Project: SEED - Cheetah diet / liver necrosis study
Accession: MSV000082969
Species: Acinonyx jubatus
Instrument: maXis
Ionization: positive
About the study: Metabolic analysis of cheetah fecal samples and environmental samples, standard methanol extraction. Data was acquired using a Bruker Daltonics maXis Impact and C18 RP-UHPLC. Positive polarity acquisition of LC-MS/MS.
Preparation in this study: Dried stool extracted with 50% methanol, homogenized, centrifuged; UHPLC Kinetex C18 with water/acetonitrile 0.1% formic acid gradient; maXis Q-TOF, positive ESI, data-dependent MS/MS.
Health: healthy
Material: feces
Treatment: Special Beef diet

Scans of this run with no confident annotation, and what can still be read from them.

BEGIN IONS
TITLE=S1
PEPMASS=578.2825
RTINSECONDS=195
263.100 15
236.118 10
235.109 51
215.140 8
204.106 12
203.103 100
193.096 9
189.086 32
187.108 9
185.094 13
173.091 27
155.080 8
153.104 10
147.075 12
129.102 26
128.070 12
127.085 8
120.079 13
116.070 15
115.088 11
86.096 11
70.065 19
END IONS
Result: C27H40N5O9+; most likely C27H39N5O9 as [M+H]+. No structure assigned. Class: Polypeptides.
Peaks:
  70.065 C4H8N+
  86.096 C5H12N+
  116.070 C5H10NO2+
  128.070 C6H10NO2+
  129.102 C6H13N2O+
  185.094 C11H11N3+•
  187.108 C8H15N2O3+
  189.086 C7H13N2O4+
  193.096 C10H13N2O2+
  203.103 C8H15N2O4+
  215.140 C10H19N2O3+
  235.109 C15H13N3+•
  236.118 C15H14N3+

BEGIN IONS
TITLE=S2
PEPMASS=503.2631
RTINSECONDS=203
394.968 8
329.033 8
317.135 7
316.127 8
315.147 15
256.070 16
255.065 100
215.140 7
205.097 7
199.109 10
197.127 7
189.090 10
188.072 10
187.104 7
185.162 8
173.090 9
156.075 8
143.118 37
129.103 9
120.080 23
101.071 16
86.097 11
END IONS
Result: Small ions: 129.103 C6H13N2O+, 86.097 C5H12N+.

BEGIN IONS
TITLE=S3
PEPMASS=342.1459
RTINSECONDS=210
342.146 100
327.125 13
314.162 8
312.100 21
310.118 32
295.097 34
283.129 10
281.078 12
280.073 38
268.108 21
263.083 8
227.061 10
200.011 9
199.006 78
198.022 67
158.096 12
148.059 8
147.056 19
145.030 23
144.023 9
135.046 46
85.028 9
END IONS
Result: Losses from the precursor: CH4O to 310.118. Small ions: 158.096 C11H12N+, 85.028 C4H5O2+.

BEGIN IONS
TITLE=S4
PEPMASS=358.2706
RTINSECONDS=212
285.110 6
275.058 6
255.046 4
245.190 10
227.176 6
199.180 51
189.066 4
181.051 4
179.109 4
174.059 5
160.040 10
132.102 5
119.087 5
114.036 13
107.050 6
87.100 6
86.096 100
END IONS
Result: C18H36N3O4+; most likely C18H35N3O4 as [M+H]+. No structure assigned.
Peaks:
  86.096 C5H12N+
  107.050 C7H7O+
  132.102 C6H14NO2+
  199.180 C11H23N2O+
  227.176 C12H23N2O2+
  245.190 C17H25O+
Structure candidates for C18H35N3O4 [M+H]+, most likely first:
  Leu-leu-leu, CC(C)CC(N)C(=O)NC(CC(C)C)C(=O)NC(CC(C)C)C(=O)O (15%)
  Ile-Ile-Ile, CCC(C)C(N)C(=O)NC(C(=O)NC(C(=O)O)C(C)CC)C(C)CC (4%)
  not listed (81%)

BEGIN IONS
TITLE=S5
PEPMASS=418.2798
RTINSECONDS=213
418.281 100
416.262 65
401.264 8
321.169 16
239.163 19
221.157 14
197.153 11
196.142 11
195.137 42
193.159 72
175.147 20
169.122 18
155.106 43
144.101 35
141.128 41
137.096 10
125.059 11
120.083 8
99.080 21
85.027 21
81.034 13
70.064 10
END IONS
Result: C21H40NO7+; most likely C21H39NO7 as [M+H]+. No structure assigned.
Peaks:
  70.064 C4H8N+
  99.080 C6H11O+
  125.059 C7H9O2+
  137.096 C9H13O+
  141.128 C9H17O+
  144.101 C7H14NO2+
  155.106 C9H15O2+
  169.122 C10H17O2+
  193.159 C13H21O+
  195.137 C12H19O2+
  197.153 C12H21O2+
  239.163 C14H23O3+
  418.281 precursor

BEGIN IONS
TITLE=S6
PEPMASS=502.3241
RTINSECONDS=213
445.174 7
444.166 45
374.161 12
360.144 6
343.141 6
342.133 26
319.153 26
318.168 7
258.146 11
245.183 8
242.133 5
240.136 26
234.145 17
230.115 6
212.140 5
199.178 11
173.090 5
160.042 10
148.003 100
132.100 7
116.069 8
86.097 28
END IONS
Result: C23H44N5O7+; most likely C23H43N5O7 as [M+H]+. No structure assigned. A better scan would help confirm this.
Peaks:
  86.097 C5H12N+

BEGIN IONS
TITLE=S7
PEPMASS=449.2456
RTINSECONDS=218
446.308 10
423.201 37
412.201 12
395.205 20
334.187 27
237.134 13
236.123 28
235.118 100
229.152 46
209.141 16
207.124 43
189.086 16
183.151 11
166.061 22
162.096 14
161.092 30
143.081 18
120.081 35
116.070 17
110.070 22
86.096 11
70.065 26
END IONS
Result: Probably not a sample metabolite as such: magnesium adduct ion, MgC17H37N4O8+.

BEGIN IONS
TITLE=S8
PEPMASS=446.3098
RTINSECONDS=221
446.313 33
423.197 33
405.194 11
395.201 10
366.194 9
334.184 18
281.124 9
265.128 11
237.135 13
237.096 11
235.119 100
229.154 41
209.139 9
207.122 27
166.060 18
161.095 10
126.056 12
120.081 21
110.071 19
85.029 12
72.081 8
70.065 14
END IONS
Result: Ion formula probably C23H44NO7+. A better scan would help confirm this.

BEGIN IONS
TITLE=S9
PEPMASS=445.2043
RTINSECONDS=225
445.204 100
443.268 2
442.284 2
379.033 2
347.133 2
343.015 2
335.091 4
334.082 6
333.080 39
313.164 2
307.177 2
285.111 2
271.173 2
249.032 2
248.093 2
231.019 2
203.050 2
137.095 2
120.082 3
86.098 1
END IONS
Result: [M+Na]+ of C19H34O10; a weak lead is 1-Octen-3-yl primeveroside, C=CC(CCCCC)OC1OC(COC2OCC(O)C(O)C2O)C(O)C(O)C1O or something close to it. Class: Fatty Acyls. A better scan would help confirm this.
Peaks:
  137.095 C9H13O+
  313.164 C16H25O6+
  333.080 C11H18NaO10+
  347.133 C15H23O9+ (C4H11NaO lost)
  445.204 precursor
Structure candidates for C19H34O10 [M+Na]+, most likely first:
  1-Octen-3-yl primeveroside, C=CC(CCCCC)OC1OC(COC2OCC(O)C(O)C2O)C(O)C(O)C1O (31%)
  not listed (69%)

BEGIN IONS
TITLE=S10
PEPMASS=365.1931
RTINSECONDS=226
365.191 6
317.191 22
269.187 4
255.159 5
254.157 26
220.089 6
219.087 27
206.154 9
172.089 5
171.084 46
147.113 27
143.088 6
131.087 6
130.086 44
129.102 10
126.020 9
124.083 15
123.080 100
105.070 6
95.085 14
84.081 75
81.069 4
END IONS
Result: C16H33N2O3S2+; most likely C16H32N2O3S2 as [M+H]+. No structure assigned. Class: Carboxylic acids and derivatives.
Peaks:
  81.069 C6H9+
  84.081 C5H10N+
  95.085 C7H11+
  105.070 C8H9+
  123.080 C8H11O+
  129.102 C6H13N2O+
  130.086 C6H12NO2+
  143.088 C8H15S+
  147.113 C6H15N2O2+
  171.084 C9H15OS+
  206.154 C13H20NO+
  219.087 C10H19OS2+
  254.157 C14H24NOS+
  365.191 precursor
Structure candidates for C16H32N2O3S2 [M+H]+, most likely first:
  CSCCC(CCCCC(=O)NCCCCC(N)C(=O)O)SC (in silico) (18%)
  not listed (82%)

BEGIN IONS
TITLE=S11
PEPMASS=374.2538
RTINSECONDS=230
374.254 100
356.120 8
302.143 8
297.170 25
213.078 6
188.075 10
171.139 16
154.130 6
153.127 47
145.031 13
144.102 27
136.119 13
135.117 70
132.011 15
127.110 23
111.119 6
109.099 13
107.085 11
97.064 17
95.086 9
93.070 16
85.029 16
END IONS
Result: C19H36NO6+; most likely C19H35NO6 as [M+H]+. No structure assigned.
Peaks:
  85.029 C4H5O2+
  93.070 C7H9+
  95.086 C7H11+
  97.064 C6H9O+
  107.085 C8H11+
  135.117 C10H15+
  144.102 C7H14NO2+
  153.127 C10H17O+
  297.170 C16H25O5+ (C3H11NO lost)
  374.254 precursor
Structure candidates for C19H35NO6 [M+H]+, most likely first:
  CCCCCC(O)C1CCC(CC(=O)OC(CC(=O)[O-])C[N+](C)(C)C)O1 (in silico) (12%)
  not listed (88%)

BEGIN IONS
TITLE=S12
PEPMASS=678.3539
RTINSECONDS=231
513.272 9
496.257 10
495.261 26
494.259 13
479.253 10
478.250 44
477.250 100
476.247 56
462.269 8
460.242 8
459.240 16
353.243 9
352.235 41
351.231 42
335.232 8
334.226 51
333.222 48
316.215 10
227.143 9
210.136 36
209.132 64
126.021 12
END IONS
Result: Ion formula probably C32H56NO12S+. A better scan would help confirm this.
Peaks:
  126.021 C2H8NO3S+
  209.132 C16H17+
  227.143 C16H19O+
  333.222 C24H29O+
  351.231 C24H31O2+
  459.240 C23H39O7S+
  462.269 C22H40NO9+
  477.250 C23H41O8S+
  494.259 C22H40NO11+
  495.261 C23H43O9S+
  496.257 C22H42NO9S+
  513.272 C23H45O10S+
Structure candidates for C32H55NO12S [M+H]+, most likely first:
  CC(CCC(=O)NCCS(=O)(=O)O)C1CCC2C3C(O)CC4CC(OC5OC(CO)C(O)C(O)C5O)CCC4(C)C3CC(O)C12C (27%)
  not listed (73%)

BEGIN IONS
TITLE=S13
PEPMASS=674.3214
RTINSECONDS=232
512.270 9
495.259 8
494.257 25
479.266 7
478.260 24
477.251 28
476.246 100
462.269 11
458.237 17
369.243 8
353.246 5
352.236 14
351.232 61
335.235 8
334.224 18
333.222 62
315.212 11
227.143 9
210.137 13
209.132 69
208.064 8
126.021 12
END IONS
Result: Ion formula probably C32H52NO12S+.
Peaks:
  126.021 C2H8NO3S+
  208.064 C7H14NO4S+
  209.132 C16H17+
  227.143 C16H19O+
  333.222 C24H29O+
  351.232 C24H31O2+
  353.246 C24H33O2+
  369.243 C24H33O3+
  458.237 C22H36NO9+
  462.269 C22H40NO9+
  476.246 C26H38NO5S+
  479.266 C23H43O8S+
  494.257 C26H40NO6S+
  512.270 C22H42NO12+
Structure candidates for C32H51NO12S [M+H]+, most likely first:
  CC(CCC(=O)NCCS(=O)(=O)O)C1CCC2C3C(O)CC4=CC(=O)CCC4(C)C3CC(OC3OC(CO)C(O)C(O)C3O)C12C (in silico) (8%)
  CC(CCC(=O)NCCS(=O)(=O)O)C1CCC2C3C(OC4OC(CO)C(O)C(O)C4O)CC4=CC(=O)CCC4(C)C3CC(O)C12C (in silico) (4%)
  not listed (88%)

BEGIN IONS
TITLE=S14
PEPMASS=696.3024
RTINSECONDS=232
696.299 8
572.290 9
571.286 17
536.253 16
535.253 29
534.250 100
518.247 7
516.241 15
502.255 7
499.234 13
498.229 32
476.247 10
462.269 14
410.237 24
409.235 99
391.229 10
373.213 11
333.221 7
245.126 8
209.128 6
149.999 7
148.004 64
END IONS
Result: Ion formula probably C32H51NNaO12S+.
Peaks:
  148.004 C2H7NNaO3S+
  149.999 C5H5NNaOS+
  409.235 C24H34NaO4+
  462.269 C22H40NO9+
  498.229 C26H37NNaO5S+
  516.241 C22H39NNaO11+
  534.250 C26H41NNaO7S+
  571.286 C30H44NaO9+
  572.290 C28H46NO9S+
  696.299 precursor
Structure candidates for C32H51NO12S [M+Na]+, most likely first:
  CC(CCC(=O)NCCS(=O)(=O)O)C1CCC2C3C(O)CC4=CC(=O)CCC4(C)C3CC(OC3OC(CO)C(O)C(O)C3O)C12C (in silico) (12%)
  CC(CCC(=O)NCCS(=O)(=O)O)C1CCC2C3C(OC4OC(CO)C(O)C(O)C4O)CC4=CC(=O)CCC4(C)C3CC(O)C12C (in silico) (3%)
  not listed (85%)

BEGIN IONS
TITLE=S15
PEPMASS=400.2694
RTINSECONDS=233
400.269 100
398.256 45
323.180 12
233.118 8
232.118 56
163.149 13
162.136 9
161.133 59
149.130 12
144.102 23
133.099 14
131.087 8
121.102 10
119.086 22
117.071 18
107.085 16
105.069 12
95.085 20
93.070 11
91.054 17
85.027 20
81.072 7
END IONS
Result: A weak lead: CAR 14:2;O2, C21H37NO6, [M+H]+.
Peaks:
  85.027 C4H5O2+
  91.054 C7H7+
  93.070 C7H9+
  95.085 C7H11+
  105.069 C8H9+
  107.085 C8H11+
  119.086 C9H11+
  121.102 C9H13+
  144.102 C7H14NO2+
  161.133 C12H17+
  232.118 C10H18NO5+
  400.269 precursor

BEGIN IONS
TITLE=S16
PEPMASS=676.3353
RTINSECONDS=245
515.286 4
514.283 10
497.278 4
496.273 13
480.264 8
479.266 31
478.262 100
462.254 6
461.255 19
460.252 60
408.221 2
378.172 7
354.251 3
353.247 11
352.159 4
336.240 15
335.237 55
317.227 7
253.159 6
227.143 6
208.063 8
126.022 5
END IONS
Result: C32H54NO12S+; most likely C32H53NO12S as [M+H]+. No structure assigned. Class: Steroids and steroid derivatives.
Peaks:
  126.022 C2H8NO3S+
  208.063 C7H14NO4S+
  227.143 C16H19O+
  253.159 C18H21O+
  317.227 C24H29+
  335.237 C24H31O+
  353.247 C24H33O2+
  378.172 C20H28NO4S+
  478.262 C26H40NO5S+
  496.273 C26H42NO6S+
  514.283 C26H44NO7S+

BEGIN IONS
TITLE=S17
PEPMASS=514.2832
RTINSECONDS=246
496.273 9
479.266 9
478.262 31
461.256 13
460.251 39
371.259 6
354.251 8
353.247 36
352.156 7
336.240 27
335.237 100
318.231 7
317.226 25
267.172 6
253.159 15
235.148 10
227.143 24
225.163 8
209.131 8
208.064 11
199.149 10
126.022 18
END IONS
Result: Likely 7-oxo-taurodeoxycholate, CC(CCC(=O)NCCS(=O)(=O)O)C1CCC2C3C(=O)CC4CC(O)CCC4(C)C3CC(O)C12C (C26H43NO7S, [M+H]+). Class: Steroids and steroid derivatives.
Peaks:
  126.022 C2H8NO3S+
  199.149 C15H19+
  208.064 C7H14NO4S+ from *C(C)CCC(=O)NCCS(=O)(=O)O
  209.131 C16H17+
  225.163 C17H21+
  227.143 C16H19O+
  235.148 C18H19+
  253.159 C18H21O+
  317.226 C24H29+
  335.237 C24H31O+
  352.156 C18H26NO4S+
  353.247 C24H33O2+
  460.251 C26H38NO4S+ (3 H2O lost)
  478.262 C26H40NO5S+ (2 H2O lost)
  496.273 C26H42NO6S+ (H2O lost)
Structure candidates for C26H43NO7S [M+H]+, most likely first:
  7-oxo-taurodeoxycholate, CC(CCC(=O)NCCS(=O)(=O)O)C1CCC2C3C(=O)CC4CC(O)CCC4(C)C3CC(O)C12C (70%)
  not listed (30%)

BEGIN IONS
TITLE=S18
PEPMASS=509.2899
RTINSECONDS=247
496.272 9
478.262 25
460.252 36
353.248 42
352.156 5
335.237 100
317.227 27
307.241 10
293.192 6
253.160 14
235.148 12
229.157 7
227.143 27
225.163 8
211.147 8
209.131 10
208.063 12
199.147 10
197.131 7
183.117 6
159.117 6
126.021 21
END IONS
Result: Ion formula probably C23H45N2O8S+. A better scan would help confirm this.

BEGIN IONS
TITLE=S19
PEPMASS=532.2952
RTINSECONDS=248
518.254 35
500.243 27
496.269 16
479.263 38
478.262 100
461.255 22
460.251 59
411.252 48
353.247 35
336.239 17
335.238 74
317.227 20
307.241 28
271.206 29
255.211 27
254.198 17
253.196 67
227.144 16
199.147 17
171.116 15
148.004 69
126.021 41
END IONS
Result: Ion formula probably C26H46NO8S+.
Peaks:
  126.021 C2H8NO3S+
  171.116 C13H15+
  199.147 C15H19+
  227.144 C16H19O+
  255.211 C19H27+
  307.241 C23H31+
  317.227 C24H29+
  353.247 C24H33O2+
  460.251 C26H38NO4S+ (H8O4 lost)
  478.262 C26H40NO5S+ (3 H2O lost)
  500.243 C25H40O8S+•

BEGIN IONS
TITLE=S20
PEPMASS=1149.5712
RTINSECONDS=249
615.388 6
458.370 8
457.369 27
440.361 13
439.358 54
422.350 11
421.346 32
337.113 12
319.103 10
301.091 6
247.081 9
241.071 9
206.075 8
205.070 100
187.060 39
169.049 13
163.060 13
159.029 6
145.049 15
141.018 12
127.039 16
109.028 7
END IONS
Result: [M+H]+ of C55H88O25; a weak lead is CC(=O)OC1C(OC2OC(C)C(O)C(O)C2O)C(C)(C)CC2C3=CCC4C5(C)CCC(OC6OC(C(=O)O)C(O)C(OC7OC(CO)C(O)C7O)C6OC6OC(CO)C(O)C(O)C6O)C(C)(C)C5CCC4(C)C3(C)CC(O)C21CO or something close to it.
Peaks:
  109.028 C6H5O2+
  127.039 C6H7O3+
  141.018 C6H5O4+
  145.049 C6H9O4+
  159.029 C6H7O5+
  163.060 C6H11O5+
  169.049 C8H9O4+
  187.060 C8H11O5+
  205.070 C8H13O6+
  241.071 C11H13O6+
  247.081 C10H15O7+
  301.091 C13H17O8+
  337.113 C13H21O10+
  421.346 C30H45O+
  439.358 C30H47O2+
  457.369 C30H49O3+

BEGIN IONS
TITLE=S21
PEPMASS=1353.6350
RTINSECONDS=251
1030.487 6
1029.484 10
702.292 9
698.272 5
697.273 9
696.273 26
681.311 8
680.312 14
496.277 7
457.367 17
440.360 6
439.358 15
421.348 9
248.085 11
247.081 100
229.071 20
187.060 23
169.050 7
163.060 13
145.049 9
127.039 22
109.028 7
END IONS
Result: C63H101O31+; most likely C63H100O31 as [M+H]+. No structure assigned. Class: Organooxygen compounds.
Peaks:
  109.028 C6H5O2+
  127.039 C6H7O3+
  145.049 C6H9O4+
  163.060 C6H11O5+
  169.050 C8H9O4+
  187.060 C8H11O5+
  229.071 C10H13O6+
  247.081 C10H15O7+
  457.367 C30H49O3+
Structure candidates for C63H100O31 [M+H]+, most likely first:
  CC(=O)OCC1OC(OC2C(O)COC(OC3C(O)C(C)(C)CC4C5=CCC6C7(C)CCC(OC8OC(C(=O)O)C(O)C(O)C8OC8OC(CO)C(O)C(O)C8OC8OC(CO)C(O)C(O)C8O)C(C)(CO)C7CCC6(C)C5(C)CCC43C)C2O)C(O)C(OC(C)=O)C1O (in silico) (10%)
  CC(=O)OCC1OC(OC2C(O)COC(OC3C(O)C(C)(C)CC4C5=CCC6C7(C)CCC(OC8OC(C(=O)O)C(O)C(O)C8OC8OC(CO)C(O)C(O)C8OC8OC(CO)C(O)C(O)C8O)C(C)(CO)C7CCC6(C)C5(C)CCC43C)C2O)C(O)C(O)C1OC(C)=O (in silico) (6%)
  not listed (84%)

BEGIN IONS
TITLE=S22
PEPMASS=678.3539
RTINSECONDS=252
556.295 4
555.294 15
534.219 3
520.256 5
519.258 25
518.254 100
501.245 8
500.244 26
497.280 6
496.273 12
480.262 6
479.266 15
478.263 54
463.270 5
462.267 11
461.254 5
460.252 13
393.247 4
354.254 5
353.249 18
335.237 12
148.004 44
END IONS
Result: Ion formula probably C32H56NO12S+. A better scan would help confirm this.
Peaks:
  335.237 C24H31O+
  460.252 C22H38NO9+
  478.263 C22H40NO10+
  480.262 C22H42NO8S+
  500.244 C25H40O8S+•
  518.254 C25H42O9S+•
  520.256 C24H42NO9S+
Structure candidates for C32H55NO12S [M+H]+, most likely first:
  CC(CCC(=O)NCCS(=O)(=O)O)C1CCC2C3C(O)CC4CC(OC5OC(CO)C(O)C(O)C5O)CCC4(C)C3CC(O)C12C (23%)
  not listed (77%)
